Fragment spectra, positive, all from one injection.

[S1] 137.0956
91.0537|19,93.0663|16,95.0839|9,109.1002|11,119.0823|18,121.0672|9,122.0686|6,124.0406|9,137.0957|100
Best ion formula, uncertain: C9H13O+. This scan alone may not settle the call. It comes off at 242 s.

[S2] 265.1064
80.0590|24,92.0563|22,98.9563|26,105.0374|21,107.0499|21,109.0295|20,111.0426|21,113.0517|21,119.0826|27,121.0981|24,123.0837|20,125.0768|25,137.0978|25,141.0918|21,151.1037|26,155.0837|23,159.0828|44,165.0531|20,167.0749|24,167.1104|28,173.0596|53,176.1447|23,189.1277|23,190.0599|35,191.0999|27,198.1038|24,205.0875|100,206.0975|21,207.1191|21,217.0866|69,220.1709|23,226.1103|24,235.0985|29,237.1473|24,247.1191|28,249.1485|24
Best ion formula, uncertain: C14H17O5+. This scan alone may not settle the call. Some main peaks are unassigned, so the spectrum may be mixed. It comes off at 243 s.

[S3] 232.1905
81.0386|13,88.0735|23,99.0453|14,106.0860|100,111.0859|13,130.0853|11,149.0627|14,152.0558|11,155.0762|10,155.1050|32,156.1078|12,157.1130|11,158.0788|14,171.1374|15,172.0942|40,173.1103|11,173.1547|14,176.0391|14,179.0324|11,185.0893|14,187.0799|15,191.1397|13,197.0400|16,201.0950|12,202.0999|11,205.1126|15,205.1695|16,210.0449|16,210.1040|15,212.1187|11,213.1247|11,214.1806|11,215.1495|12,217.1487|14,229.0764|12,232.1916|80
Best ion formula, uncertain: C12H26NO3+. Some main peaks are unassigned, so the spectrum may be mixed. It comes off at 246 s.

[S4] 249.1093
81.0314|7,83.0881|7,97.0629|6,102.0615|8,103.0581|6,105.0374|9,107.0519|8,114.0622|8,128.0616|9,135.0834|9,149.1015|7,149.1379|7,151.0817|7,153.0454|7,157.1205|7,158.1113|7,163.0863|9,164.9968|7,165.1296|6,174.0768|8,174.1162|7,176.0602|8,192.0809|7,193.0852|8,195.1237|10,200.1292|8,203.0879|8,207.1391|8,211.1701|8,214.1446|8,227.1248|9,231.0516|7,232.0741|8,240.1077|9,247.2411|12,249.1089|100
Best ion formula, uncertain: C12H18NaO4+. This ion alone may not settle the call. It comes off at 246 s.

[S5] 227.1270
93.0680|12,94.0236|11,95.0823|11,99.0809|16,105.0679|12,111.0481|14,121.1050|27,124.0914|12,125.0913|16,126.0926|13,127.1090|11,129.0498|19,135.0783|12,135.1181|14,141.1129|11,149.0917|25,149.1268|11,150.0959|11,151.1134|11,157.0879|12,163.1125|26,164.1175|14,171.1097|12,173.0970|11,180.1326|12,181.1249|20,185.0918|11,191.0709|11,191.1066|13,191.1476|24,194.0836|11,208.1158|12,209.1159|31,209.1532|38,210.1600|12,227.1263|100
Composition C12H19O4+; not identified further. This scan alone may not settle the call. Some main peaks are unassigned, so the spectrum may be mixed. It comes off at 247 s.

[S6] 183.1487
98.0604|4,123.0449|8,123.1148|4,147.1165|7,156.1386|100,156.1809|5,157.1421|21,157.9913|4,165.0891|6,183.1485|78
Likely formula C10H18N2O ([M+H]+, ion C10H19N2O+). This scan alone may not settle the call. It comes off at 248 s.
Annotated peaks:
  98.0604: C5H8NO+
  156.1386: C9H18NO+
  183.1485: C10H19N2O+ precursor

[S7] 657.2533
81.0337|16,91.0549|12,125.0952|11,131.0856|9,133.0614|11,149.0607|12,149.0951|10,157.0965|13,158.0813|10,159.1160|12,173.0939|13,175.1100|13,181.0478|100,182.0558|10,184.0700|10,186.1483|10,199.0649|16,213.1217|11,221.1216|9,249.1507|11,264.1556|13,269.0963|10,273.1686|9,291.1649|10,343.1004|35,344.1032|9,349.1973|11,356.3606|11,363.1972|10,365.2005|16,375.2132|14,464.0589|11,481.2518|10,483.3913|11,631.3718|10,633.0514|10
Best ion formula, uncertain: C34H41O13+. This scan alone may not settle the call. It comes off at 249 s.

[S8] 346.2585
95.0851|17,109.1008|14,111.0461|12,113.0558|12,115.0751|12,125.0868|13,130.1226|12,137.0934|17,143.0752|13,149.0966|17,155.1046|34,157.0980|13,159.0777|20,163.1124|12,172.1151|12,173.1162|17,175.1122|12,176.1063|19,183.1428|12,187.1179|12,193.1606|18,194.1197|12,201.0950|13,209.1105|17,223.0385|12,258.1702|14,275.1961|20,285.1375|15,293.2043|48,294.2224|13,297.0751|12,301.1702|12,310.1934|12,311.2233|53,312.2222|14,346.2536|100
By mass alone: 109.1008 C8H13+, 95.0851 C7H11+. No formula scored well. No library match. It comes off at 249 s.

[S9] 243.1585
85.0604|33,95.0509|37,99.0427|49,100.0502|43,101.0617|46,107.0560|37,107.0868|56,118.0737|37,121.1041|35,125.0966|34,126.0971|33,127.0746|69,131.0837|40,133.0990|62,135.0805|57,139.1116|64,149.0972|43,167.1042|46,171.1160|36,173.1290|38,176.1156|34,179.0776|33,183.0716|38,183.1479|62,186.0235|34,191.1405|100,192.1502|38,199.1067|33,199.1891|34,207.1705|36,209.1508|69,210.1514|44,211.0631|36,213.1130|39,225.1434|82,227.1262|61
Best ion formula, uncertain: C13H23O4+. This scan alone may not settle the call. Some main peaks are unassigned, so the spectrum may be mixed. It comes off at 249 s.

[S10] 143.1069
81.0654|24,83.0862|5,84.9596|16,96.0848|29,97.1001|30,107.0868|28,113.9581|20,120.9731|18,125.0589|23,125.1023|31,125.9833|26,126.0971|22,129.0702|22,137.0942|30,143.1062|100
Likely formula C8H14O2 ([M+H]+, ion C8H15O2+). Some main peaks are unassigned, so the spectrum may be mixed. It comes off at 249 s.

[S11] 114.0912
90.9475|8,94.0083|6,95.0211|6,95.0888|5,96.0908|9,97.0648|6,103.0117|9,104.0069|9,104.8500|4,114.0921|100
Best ion formula, uncertain: C6H12NO+. It comes off at 249 s.

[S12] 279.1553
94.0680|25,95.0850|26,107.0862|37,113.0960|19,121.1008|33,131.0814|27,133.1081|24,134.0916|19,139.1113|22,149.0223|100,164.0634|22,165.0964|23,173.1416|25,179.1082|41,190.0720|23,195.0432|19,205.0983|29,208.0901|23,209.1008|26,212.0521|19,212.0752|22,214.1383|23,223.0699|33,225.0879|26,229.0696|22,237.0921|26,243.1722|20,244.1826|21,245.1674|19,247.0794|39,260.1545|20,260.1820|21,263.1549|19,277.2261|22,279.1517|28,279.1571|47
Best ion formula, uncertain: C14H24NaO4+. This scan alone may not settle the call. Some main peaks are unassigned, so the spectrum may be mixed. It comes off at 249 s.

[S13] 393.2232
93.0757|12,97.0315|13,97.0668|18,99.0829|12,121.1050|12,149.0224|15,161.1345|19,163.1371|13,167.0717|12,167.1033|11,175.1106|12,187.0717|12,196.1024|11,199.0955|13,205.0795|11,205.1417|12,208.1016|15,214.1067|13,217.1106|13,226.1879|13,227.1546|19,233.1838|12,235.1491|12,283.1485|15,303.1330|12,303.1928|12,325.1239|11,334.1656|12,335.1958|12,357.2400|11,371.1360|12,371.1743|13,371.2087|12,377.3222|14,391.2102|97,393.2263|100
Best ion formula, uncertain: C20H34NaO6+. This scan alone may not settle the call. Some main peaks are unassigned, so the spectrum may be mixed. It comes off at 252 s.

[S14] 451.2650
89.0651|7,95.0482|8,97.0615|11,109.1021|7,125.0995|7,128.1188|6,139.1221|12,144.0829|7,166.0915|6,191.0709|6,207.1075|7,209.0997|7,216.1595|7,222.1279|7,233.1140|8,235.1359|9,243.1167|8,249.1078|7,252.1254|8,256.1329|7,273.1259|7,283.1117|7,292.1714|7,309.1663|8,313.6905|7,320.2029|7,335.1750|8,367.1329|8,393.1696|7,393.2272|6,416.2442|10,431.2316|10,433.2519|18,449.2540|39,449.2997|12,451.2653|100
Losses from the precursor: H2O to 433.2519. By mass alone: 109.1021 C8H13+. No formula scored well. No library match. It comes off at 253 s.

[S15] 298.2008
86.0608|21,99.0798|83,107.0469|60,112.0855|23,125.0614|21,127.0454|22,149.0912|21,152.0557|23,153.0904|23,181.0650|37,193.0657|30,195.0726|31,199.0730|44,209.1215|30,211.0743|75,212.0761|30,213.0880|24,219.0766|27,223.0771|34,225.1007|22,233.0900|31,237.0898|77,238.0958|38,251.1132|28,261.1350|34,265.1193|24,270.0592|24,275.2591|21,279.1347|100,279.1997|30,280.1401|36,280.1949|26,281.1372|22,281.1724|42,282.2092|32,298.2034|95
Best ion formula, uncertain: C16H28NO4+. Some main peaks are unassigned, so the spectrum may be mixed. It comes off at 253 s.

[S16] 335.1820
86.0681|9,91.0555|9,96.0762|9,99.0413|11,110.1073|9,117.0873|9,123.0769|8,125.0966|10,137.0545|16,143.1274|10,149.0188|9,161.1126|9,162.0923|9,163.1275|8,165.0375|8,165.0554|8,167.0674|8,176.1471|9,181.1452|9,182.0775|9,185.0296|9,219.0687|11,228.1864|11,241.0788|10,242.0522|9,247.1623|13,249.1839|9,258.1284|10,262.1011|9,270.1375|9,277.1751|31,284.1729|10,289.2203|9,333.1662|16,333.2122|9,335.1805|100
Best ion formula, uncertain: C17H28NaO5+. This scan alone may not settle the call. It comes off at 254 s.

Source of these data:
Listed for the study as a whole: Homo sapiens, environmental samples
Instrument: maXis
Preparation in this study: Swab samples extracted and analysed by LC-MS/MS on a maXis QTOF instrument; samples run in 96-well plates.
Material: house wall surface
Data set: Amazon skin and environmental samples
Accession: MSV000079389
